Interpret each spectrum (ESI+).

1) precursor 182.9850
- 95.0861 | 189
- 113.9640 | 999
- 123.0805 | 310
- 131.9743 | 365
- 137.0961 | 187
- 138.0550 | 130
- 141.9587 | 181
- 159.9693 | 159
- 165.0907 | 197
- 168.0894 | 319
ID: Reads as iron adduct ion (FeC5H7N2O2+). A better scan would help confirm this. Observed at 900 s.

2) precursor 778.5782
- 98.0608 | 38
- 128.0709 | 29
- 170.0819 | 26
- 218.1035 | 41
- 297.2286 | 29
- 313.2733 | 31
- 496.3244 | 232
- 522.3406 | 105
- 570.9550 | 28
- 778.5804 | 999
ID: By mass alone: 170.0819 C8H12NO3+, 128.0709 C6H10NO2+. No confident formula. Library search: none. Observed at 691 s.

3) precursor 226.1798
- 81.0705 | 820 = C6H9+
- 93.0704 | 340 = C7H9+
- 95.0860 | 749 = C7H11+
- 107.0859 | 554 = C8H11+
- 114.9565 | 449
- 116.9722 | 351
- 117.9800 | 722
- 131.0855 | 492 = C10H11+ (C3H13NO2 lost)
- 161.9695 | 857
- 173.1325 | 999 = C13H17+ (2 H2O + NH3 lost)
ID: Tentative composition C13H24NO2+. Observed at 678 s.

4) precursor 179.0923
- 95.0609 | 193 = C5H7N2+ (C3H4N2O lost)
- 96.0561 | 54 = C4H6N3+ (C4H5NO lost)
- 97.0401 | 43 = C4H5N2O+ (C4H6N2 lost)
- 110.0718 | 48 = C5H8N3+ (C3H3NO lost)
- 120.0559 | 53 = C6H6N3+ (C2H5NO lost)
- 136.0871 | 27
- 137.0822 | 999 = C6H9N4+ (C2H2O lost)
- 138.0660 | 46 = C6H8N3O+ (C2H3N lost)
- 161.0822 | 45 = C8H9N4+ (H2O lost)
- 179.0931 | 202 = C8H11N4O+ precursor
ID: C8H11N4O+; most likely C8H10N4O as [M+H]+. No structure assigned. Observed at 667 s.
Possible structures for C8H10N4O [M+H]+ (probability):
  N-[(Z)-1-pyrazin-2-ylethylideneamino]acetamide, CC(=O)NN=C(C)c1cnccn1 (11%)
  not listed (89%)

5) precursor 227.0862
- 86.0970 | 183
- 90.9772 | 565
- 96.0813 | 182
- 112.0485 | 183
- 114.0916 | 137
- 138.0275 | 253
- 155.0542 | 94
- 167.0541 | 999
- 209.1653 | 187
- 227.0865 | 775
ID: By mass alone: 114.0916 C6H12NO+, 96.0813 C6H10N+, 86.0970 C5H12N+. Commonly read as 86.0970 (leucine or isoleucine immonium), though other structures fit. No confident formula. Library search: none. Observed at 45 s.

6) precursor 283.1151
- 80.9485 | 72
- 81.0703 | 41 = C6H9+
- 89.0602 | 35 = C4H9O2+
- 95.0859 | 29 = C7H11+
- 107.0857 | 30 = C8H11+
- 109.1015 | 32 = C8H13+
- 127.0758 | 124 = C7H11O2+
- 141.0908 | 72 = C8H13O2+
- 201.1122 | 558 = C10H17O4+ (C2H3NaO2 lost)
- 283.1150 | 999 = C12H20NaO6+ precursor
ID: Tentative composition C12H20NaO6+. Observed at 409 s.
Possible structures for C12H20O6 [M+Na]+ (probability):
  COC1(C)CC(OC(C)=O)OC(C)C1OC(C)=O (10%)
  2,2-bis(acetyloxymethyl)butyl acetate, CCC(COC(C)=O)(COC(C)=O)COC(C)=O (7%)
  not listed (83%)

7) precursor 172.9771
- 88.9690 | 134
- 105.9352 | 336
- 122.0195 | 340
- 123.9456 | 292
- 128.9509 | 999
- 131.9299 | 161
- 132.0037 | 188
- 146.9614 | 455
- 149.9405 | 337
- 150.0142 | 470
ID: Likely inorganic or metal-containing ion. Observed at 40 s.

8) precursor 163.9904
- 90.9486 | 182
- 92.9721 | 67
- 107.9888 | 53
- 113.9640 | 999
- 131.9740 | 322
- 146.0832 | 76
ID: Likely inorganic or metal-containing ion. Observed at 647 s.

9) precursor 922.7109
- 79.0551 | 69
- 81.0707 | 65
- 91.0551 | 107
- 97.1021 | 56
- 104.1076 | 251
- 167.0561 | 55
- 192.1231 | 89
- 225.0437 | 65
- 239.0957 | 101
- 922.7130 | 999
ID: By mass alone: 104.1076 C5H14NO+. Commonly read as 104.1076 (choline), though other structures fit. No confident formula. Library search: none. Observed at 744 s.

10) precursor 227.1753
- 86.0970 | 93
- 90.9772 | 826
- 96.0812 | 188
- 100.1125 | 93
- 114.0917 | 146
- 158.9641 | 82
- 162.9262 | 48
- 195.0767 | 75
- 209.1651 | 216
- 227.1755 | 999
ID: Tentative composition C12H23N2O2+. Observed at 318 s.

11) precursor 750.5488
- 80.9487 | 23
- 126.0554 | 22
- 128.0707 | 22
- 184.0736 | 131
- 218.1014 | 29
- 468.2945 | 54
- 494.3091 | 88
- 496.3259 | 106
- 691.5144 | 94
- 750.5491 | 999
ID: By mass alone: 128.0707 C6H10NO2+, 126.0554 C6H8NO2+. No confident formula. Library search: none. Observed at 630 s.

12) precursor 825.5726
- 86.0969 | 350 = C5H12N+
- 146.9819 | 35
- 184.0735 | 121
- 315.2301 | 54 = C19H32NaO2+
- 333.2396 | 366
- 358.2360 | 73
- 376.2456 | 512 = C20H35NNaO4+
- 642.5071 | 999
- 766.5007 | 154 = C40H74NNaO9P+ (C3H9N lost)
- 825.5753 | 173 = C43H83N2NaO9P+ precursor
ID: C43H83N2NaO9P+; most likely C43H83N2O9P as [M+Na]+. No structure assigned. Observed at 616 s.
Possible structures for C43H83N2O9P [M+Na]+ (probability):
  CCCCCCCCCCCCCC=CC(O)C(COP(=O)([O-])OCC[N+](C)(C)C)NC(=O)CCCCCCC1C(O)CC(O)C1C=CC(O)CCCCC (16%)
  not listed (84%)

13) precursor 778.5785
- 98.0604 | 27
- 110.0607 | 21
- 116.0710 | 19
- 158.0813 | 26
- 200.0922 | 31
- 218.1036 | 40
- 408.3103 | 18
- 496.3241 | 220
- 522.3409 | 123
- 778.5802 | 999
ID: By mass alone: 158.0813 C7H12NO3+, 116.0710 C5H10NO2+, 110.0607 C6H8NO+, 98.0604 C5H8NO+. No confident formula. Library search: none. Observed at 732 s.

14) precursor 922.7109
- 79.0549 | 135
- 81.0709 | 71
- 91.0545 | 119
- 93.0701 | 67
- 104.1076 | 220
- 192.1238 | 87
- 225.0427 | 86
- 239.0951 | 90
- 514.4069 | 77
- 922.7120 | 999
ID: By mass alone: 104.1076 C5H14NO+, 93.0701 C7H9+, 91.0545 C7H7+, 79.0549 C6H7+. Commonly read as 104.1076 (choline), 91.0545 (benzyl or tropylium), though other structures fit. No confident formula. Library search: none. Observed at 768 s.

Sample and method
Instrument: Q Exactive
Run type: standard
Dose: 1 ng/mL
Setting: coastal pier, red tide bloom
Material: brevetoxin and okadaic acid standard mix
Data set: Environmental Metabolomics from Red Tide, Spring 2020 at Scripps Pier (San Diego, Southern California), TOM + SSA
